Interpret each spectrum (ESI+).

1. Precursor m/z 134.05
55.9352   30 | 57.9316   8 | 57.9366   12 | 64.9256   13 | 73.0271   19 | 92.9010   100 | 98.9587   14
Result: Likely inorganic or metal-containing ion. A better scan would help confirm this. Confidence 0.78. Elutes at 7.0 min.

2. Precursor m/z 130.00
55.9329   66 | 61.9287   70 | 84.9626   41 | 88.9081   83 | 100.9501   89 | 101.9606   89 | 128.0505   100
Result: Likely inorganic or metal-containing ion. A better scan would help confirm this. Confidence 0.78. Elutes at 7.1 min.

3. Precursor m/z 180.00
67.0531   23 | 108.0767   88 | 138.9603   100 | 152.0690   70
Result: Likely inorganic or metal-containing ion. A better scan would help confirm this. Confidence 0.78. Elutes at 7.1 min.

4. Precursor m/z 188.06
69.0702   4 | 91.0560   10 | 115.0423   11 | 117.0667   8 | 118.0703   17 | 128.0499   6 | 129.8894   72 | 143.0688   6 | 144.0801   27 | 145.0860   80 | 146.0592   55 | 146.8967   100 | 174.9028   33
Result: Likely inorganic or metal-containing ion. A better scan would help confirm this. Confidence 0.78. Elutes at 7.0 min.

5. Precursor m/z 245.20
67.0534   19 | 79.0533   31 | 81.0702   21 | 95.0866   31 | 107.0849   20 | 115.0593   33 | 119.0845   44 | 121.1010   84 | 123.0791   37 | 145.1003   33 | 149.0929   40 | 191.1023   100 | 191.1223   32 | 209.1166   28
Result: Likely inorganic or metal-containing ion. A better scan would help confirm this. Confidence 0.78. Elutes at 7.0 min.

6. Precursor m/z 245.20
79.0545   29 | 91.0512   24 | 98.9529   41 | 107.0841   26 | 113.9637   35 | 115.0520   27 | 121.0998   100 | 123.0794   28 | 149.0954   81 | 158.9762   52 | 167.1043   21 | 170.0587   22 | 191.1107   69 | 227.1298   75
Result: Likely inorganic or metal-containing ion. A better scan would help confirm this. Confidence 0.78. Elutes at 7.0 min.

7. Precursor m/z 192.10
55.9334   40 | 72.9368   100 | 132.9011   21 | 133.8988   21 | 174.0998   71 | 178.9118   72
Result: Likely inorganic or metal-containing ion. A better scan would help confirm this. Confidence 0.78. Elutes at 7.1 min.

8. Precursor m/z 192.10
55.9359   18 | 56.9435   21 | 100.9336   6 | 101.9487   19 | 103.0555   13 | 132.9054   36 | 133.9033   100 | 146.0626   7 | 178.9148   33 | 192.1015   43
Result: Likely inorganic or metal-containing ion. A better scan would help confirm this. Confidence 0.78. Elutes at 7.0 min.

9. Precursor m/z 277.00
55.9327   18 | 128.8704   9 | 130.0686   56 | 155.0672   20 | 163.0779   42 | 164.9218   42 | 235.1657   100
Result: Likely inorganic or metal-containing ion. A better scan would help confirm this. Confidence 0.78. Elutes at 7.1 min.

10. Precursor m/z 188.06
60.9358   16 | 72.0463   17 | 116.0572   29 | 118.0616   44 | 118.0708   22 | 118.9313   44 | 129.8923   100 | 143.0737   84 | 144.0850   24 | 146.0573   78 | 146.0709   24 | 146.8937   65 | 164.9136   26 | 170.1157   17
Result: Likely inorganic or metal-containing ion. A better scan would help confirm this. Confidence 0.78. Elutes at 7.0 min.

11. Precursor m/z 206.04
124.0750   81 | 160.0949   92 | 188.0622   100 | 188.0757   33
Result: Likely inorganic or metal-containing ion. A better scan would help confirm this. Confidence 0.78. Elutes at 7.0 min.

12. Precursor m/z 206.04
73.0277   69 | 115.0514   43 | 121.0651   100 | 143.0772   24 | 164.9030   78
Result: Likely inorganic or metal-containing ion. A better scan would help confirm this. Confidence 0.78. Elutes at 7.0 min.

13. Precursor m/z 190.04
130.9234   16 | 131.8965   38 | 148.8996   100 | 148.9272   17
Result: Likely inorganic or metal-containing ion. Confidence 0.80. Elutes at 7.0 min.

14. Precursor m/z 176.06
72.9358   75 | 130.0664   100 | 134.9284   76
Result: Likely inorganic or metal-containing ion. A better scan would help confirm this. Confidence 0.78. Elutes at 7.0 min.

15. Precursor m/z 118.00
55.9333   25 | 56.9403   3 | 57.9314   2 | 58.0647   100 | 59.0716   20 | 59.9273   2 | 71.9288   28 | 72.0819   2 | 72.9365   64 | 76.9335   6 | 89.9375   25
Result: Likely inorganic or metal-containing ion. Confidence 0.80. Elutes at 7.1 min.

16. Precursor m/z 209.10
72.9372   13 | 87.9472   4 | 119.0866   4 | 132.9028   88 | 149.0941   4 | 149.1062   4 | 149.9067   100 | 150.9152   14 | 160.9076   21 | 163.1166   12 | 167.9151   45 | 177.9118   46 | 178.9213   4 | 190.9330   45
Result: Likely inorganic or metal-containing ion. Confidence 0.80. The spectrum may be mixed. Elutes at 7.0 min.

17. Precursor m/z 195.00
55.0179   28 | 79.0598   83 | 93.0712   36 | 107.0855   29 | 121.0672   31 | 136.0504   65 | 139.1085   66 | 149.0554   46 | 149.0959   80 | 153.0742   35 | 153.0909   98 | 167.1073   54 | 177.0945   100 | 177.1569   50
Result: Not annotated. Elutes at 7.0 min.

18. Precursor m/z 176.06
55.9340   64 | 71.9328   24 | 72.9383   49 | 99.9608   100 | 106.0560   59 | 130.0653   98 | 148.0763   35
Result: Likely inorganic or metal-containing ion. A better scan would help confirm this. Confidence 0.78. Elutes at 7.0 min.

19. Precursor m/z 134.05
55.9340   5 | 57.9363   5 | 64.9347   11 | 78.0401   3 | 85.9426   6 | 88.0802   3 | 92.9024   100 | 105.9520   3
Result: Likely inorganic or metal-containing ion. Confidence 0.80. Elutes at 7.0 min.

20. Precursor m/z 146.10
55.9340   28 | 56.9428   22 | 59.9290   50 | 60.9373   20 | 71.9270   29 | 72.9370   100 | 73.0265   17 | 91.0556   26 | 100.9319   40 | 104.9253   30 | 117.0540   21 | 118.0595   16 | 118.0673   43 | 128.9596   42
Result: Likely inorganic or metal-containing ion. A better scan would help confirm this. Confidence 0.78. Elutes at 7.0 min.

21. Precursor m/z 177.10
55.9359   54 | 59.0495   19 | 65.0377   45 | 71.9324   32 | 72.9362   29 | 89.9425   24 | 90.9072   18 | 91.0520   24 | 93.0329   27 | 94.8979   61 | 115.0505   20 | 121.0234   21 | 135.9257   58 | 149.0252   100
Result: Small ions: 115.0505 C4H7N2O2+, 59.0495 C3H7O+. Elutes at 7.0 min.

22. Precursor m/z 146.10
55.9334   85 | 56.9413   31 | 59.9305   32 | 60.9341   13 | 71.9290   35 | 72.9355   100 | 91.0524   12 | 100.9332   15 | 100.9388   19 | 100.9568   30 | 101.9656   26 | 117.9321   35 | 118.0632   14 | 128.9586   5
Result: Likely inorganic or metal-containing ion. Confidence 0.80. Elutes at 7.1 min.

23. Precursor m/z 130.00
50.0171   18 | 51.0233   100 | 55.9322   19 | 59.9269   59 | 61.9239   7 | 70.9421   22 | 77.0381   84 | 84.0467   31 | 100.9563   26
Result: Likely inorganic or metal-containing ion. A better scan would help confirm this. Confidence 0.78. Elutes at 7.0 min.

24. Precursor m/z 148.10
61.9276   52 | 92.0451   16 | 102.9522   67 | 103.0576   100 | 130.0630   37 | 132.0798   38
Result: Likely inorganic or metal-containing ion. A better scan would help confirm this. Confidence 0.78. Elutes at 7.1 min.

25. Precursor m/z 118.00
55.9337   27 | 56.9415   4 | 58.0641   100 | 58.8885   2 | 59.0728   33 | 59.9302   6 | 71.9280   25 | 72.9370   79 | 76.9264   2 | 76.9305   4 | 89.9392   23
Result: Likely inorganic or metal-containing ion. Confidence 0.80. Elutes at 7.0 min.

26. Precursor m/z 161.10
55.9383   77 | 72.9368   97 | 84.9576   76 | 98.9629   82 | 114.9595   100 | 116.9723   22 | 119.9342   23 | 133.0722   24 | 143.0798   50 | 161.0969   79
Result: Likely inorganic or metal-containing ion. A better scan would help confirm this. Confidence 0.78. Elutes at 7.0 min.

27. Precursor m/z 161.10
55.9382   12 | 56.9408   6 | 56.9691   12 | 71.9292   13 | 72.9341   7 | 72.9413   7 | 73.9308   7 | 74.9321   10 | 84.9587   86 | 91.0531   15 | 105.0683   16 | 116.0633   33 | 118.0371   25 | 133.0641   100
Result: Likely inorganic or metal-containing ion. A better scan would help confirm this. Confidence 0.78. Elutes at 7.1 min.

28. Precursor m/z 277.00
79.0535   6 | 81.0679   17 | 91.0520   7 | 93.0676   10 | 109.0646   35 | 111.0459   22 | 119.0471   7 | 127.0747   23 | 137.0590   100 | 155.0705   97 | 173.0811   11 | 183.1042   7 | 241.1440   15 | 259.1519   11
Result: Likely inorganic or metal-containing ion. A better scan would help confirm this. Confidence 0.78. Elutes at 7.0 min.

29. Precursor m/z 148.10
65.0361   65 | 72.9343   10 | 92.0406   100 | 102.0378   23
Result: Likely inorganic or metal-containing ion. A better scan would help confirm this. Confidence 0.78. Elutes at 7.0 min.

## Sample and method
Sample origin: Mus musculus
MS platform: ABI Sciex 5600 TripleTOF
Run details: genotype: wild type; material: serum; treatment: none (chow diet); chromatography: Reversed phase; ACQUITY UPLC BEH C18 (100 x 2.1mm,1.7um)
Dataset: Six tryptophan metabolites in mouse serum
